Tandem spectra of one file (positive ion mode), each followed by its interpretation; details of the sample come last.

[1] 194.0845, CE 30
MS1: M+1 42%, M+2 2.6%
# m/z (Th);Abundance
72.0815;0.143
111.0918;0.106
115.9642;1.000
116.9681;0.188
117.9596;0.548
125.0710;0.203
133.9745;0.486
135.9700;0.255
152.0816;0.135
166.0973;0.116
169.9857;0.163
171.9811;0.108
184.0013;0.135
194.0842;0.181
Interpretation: Small ions: 72.0815 C4H10N+. Formula: undetermined. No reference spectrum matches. It comes off at 61 s.

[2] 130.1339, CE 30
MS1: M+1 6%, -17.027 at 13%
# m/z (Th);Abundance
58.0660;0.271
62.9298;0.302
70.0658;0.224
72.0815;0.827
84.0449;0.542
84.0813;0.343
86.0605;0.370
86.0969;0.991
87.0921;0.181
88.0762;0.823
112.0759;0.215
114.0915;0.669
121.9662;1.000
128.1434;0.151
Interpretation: Ion formula probably C6H16N3+. This ion alone may not settle the call. Some main peaks are unassigned, so the spectrum may be mixed. It comes off at 61 s.

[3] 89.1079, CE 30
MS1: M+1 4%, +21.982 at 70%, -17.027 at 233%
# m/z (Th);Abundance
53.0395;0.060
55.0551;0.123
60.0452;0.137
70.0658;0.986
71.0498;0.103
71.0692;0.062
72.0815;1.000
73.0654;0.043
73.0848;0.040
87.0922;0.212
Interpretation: Losses from the precursor: NH3 to 72.0815. Small ions: 87.0922 C4H11N2+, 72.0815 C4H10N+. Formula: undetermined. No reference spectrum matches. It comes off at 61 s.

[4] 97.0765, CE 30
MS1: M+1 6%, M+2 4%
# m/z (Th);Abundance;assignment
53.0394;0.054;C4H5+ (loss of CH4N2)
54.0347;0.057;C3H4N+ (loss of C2H5N)
55.0551;0.347;C4H7+ (loss of CH2N2)
56.0503;0.423;C3H6N+ (loss of C2H3N)
68.0502;0.081;C4H6N+ (loss of CH3N)
69.0706;0.061;
70.0658;0.394;C4H8N+ (loss of HCN)
71.0862;0.043;
79.0548;0.266;
80.0500;0.092;C5H6N+ (loss of NH3)
81.0579;0.347;
81.0704;0.189;
94.0655;0.058;
97.0764;1.000;C5H9N2+ (precursor)
Interpretation: Ion formula probably C5H9N2+. It comes off at 62 s.

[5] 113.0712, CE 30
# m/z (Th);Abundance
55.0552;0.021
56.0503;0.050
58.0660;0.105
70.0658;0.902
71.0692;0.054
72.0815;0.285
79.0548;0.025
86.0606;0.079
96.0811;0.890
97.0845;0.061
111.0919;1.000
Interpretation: Ion formula probably C5H9N2O+. The call may need more than this one scan. Some main peaks are unassigned, so the spectrum may be mixed. The spectrum may be mixed. It comes off at 62 s.

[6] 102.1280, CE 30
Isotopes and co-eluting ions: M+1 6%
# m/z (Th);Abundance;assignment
56.0503;0.009;
58.0660;0.043;C3H8N+ (loss of C3H8)
72.0814;0.015;C4H10N+ (loss of C2H6)
74.0971;0.091;C4H12N+ (loss of C2H4)
82.0657;0.006;
100.0761;0.069;
100.1124;0.040;
102.1280;1.000;C6H16N+ (precursor)
Interpretation: Ion formula probably C6H16N+. It comes off at 63 s.
Candidates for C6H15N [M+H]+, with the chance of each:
  30% Triethylamine, CCN(CC)CC
  70% something else

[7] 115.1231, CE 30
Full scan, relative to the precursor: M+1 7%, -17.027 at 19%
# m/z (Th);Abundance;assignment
55.0551;0.107;C4H7+ (loss of C2H8N2)
56.0503;0.044;C3H6N+ (loss of C3H9N)
58.0660;0.075;C3H8N+ (loss of C3H7N)
68.0502;0.042;
70.0659;0.558;C4H8N+ (loss of C2H7N)
72.0815;1.000;C4H10N+ (loss of C2H5N)
73.0848;0.063;
74.0972;0.061;C4H12N+ (loss of C2H3N)
86.0605;0.049;
96.0812;0.304;
97.0845;0.057;
98.0968;0.484;C6H12N+ (loss of NH3)
113.1075;0.198;
115.1231;0.046;C6H15N2+ (precursor)
Interpretation: Likely formula C6H14N2 ([M+H]+, ion C6H15N2+). It comes off at 63 s.

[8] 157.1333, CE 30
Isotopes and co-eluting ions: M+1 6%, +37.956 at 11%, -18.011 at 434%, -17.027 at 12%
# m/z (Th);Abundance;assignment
53.0395;0.283;C4H5+
70.0658;0.262;C4H8N+ (loss of C4H9NO)
72.0815;0.525;C4H10N+ (loss of C4H7NO)
84.0813;0.168;C5H10N+ (loss of C3H7NO)
85.0765;0.132;C4H9N2+ (loss of C4H8O)
86.0969;0.269;C5H12N+ (loss of C3H5NO)
89.1078;0.323;C4H13N2+ (loss of C4H4O)
95.0495;0.370;
105.0450;0.218;
112.1123;0.729;C7H14N+ (loss of CH3NO)
113.1075;1.000;C6H13N2+ (loss of C2H4O)
114.0915;0.308;C6H12NO+ (loss of C2H5N)
141.0003;0.588;
157.1334;0.182;C8H17N2O+ (precursor)
Interpretation: Likely formula C8H16N2O ([M+H]+, ion C8H17N2O+). It comes off at 63 s.

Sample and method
Sample origin: Mus musculus gut microbiota
Instrument: Thermo Q Exactive Orbitrap
Time: 24 h
Material: culture medium of fecal microbiota
Dose: 4 g/L
Method: HILIC positive mode
Treatment: 13C-cellulose
Sample metadata: chromatography: HILIC; SeQuant ZIC-HILIC (150 x 2.1mm, 5um)
Data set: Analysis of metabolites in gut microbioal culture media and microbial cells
